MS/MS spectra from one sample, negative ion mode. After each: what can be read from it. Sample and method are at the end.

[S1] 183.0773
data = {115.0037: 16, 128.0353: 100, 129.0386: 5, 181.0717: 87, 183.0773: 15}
Fragments with one fitting formula: 128.0353 C5H6NO3-. No confident formula. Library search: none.

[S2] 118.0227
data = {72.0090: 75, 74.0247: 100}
Best ion formula, uncertain: C4H5O4-. The selected precursor is its M+1 isotope peak.

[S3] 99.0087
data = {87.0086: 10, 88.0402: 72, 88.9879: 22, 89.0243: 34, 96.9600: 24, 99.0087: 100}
Ion formula C4H3O3-; adduct and structure open. Much of the strong signal is not assigned to this ion.

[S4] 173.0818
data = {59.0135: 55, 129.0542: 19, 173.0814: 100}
Ion formula C8H13O4-; adduct and structure open.
Peak formulas, by exact mass: m/z 173.0814 C8H13O4- (precursor); m/z 59.0135 C2H3O2-

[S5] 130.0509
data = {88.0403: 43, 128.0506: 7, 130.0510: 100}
C5H8NO3-; most likely C5H9NO3 as [M-H]-. No structure assigned. Likely class: Carboxylic acids and derivatives. This scan alone may not settle the call.
Possible structures for C5H9NO3 [M-H]- (probability): N-acetylalanine, CC(=O)NC(C)C(=O)O, p=46%; N-Acetyl-beta-alanine, CC(=O)NCCC(=O)O, p=16%; other, p=38%
Peak formulas, by exact mass: m/z 130.0510 C5H8NO3- (precursor); m/z 88.0403 C3H6NO2- loss of C2H2O

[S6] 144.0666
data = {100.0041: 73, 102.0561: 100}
[M-H]- of C6H11NO3; best candidate, uncertain: 4-acetamidobutanoate, CC(=O)NCCCC(=O)O. This scan alone may not settle the call.
Possible structures for C6H11NO3 [M-H]- (probability): 4-acetamidobutanoate, CC(=O)NCCCC(=O)O, p=64%; 2-acetamidobutanoic acid, CCC(NC(C)=O)C(=O)O, p=3%; 3-acetamidobutanoic acid, CC(=O)NC(C)CC(=O)O, p=3%; other, p=30%
Peak formulas, by exact mass: m/z 102.0561 C4H8NO2- loss of C2H2O; m/z 100.0041 C3H2NO3- loss of C3H8

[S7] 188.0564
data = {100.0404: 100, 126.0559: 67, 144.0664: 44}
Ion formula C7H10NO5-; adduct and structure open.
Peak formulas, by exact mass: m/z 144.0664 C6H10NO3- loss of CO2; m/z 126.0559 C6H8NO2- loss of CH2O3; m/z 100.0404 C4H6NO2- loss of C3H4O3

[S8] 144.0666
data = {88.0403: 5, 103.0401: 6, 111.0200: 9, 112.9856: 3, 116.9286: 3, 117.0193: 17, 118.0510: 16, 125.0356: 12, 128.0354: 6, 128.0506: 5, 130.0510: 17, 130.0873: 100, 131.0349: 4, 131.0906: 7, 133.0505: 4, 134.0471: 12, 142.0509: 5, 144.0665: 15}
Best ion formula, uncertain: C6H10NO3-. Possibly formed in the source. Much of the strong signal is not assigned to this ion.
